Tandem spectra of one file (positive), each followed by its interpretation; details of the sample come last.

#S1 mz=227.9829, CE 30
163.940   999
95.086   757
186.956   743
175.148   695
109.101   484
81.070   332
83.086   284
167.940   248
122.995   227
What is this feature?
No confident formula. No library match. The spectrum may be mixed. Retention 24.9 min.

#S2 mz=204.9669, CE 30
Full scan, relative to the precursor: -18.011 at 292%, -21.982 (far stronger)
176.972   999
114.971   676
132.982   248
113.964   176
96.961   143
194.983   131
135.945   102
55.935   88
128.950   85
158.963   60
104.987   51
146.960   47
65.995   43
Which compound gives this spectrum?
Likely inorganic or metal-containing ion. (p = 0.80). Retention 25.0 min.

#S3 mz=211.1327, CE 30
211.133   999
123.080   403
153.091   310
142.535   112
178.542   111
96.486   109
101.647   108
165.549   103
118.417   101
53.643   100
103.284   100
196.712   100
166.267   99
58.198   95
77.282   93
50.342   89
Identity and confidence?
Composition C12H19O3+; not identified further. Retention 25.0 min.

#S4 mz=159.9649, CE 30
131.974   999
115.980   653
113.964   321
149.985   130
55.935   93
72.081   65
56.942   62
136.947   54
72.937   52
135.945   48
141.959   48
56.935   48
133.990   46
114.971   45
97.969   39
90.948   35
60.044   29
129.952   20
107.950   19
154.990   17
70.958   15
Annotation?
Likely inorganic or metal-containing ion. (p = 0.80) The spectrum may be mixed. Retention 25.1 min.

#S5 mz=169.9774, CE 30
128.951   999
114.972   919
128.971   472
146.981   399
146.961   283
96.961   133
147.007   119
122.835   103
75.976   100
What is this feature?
Likely inorganic or metal-containing ion. (p = 0.80). Retention 25.1 min.

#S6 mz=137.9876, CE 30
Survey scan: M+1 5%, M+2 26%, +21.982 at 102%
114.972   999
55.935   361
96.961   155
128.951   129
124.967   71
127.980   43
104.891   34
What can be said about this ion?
Likely inorganic or metal-containing ion. (p = 0.80). Retention 25.1 min.

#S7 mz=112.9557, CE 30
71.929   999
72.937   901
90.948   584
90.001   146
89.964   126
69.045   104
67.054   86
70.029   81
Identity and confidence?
Likely inorganic or metal-containing ion. (p = 0.80) The spectrum may be mixed. Retention 25.1 min.

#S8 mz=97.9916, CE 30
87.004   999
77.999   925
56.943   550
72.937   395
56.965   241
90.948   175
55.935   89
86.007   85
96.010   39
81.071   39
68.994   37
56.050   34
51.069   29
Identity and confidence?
Likely magnesium adduct ion: MgC2H4NS+. (p = 0.91) The spectrum may be mixed. Retention 25.2 min.

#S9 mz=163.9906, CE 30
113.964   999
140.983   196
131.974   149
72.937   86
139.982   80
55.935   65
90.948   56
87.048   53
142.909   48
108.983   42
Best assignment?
Likely inorganic or metal-containing ion. (p = 0.80). Retention 25.2 min.

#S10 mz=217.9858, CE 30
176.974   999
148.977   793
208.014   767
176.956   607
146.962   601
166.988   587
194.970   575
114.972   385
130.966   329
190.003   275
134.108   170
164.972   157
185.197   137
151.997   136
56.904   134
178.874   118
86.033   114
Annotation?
Likely inorganic or metal-containing ion. (p = 0.80) The spectrum may be mixed. Retention 25.2 min.

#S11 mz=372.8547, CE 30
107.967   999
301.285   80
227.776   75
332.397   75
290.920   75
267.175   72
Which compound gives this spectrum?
Likely inorganic or metal-containing ion. (p = 0.65). Retention 25.3 min.

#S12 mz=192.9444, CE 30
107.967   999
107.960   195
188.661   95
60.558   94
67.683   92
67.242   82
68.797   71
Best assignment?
Likely inorganic or metal-containing ion. (p = 0.80). Retention 25.3 min.

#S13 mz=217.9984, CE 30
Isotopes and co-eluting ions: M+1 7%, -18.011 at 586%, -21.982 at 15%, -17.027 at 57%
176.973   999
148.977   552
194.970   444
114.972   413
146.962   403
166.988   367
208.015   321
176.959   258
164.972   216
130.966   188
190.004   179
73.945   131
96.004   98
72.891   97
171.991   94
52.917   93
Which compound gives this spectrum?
Likely inorganic or metal-containing ion. (p = 0.80). Retention 25.3 min.

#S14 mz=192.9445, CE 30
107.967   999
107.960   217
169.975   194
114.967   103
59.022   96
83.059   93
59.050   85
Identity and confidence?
Likely inorganic or metal-containing ion. (p = 0.80). Retention 25.6 min.

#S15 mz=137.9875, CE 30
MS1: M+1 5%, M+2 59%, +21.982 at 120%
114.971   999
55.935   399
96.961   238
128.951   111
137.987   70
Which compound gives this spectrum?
Likely inorganic or metal-containing ion. (p = 0.80). Retention 25.6 min.

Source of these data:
Acquired on: Thermo Q Exactive Orbitrap
Run type: pooled QC
Sample: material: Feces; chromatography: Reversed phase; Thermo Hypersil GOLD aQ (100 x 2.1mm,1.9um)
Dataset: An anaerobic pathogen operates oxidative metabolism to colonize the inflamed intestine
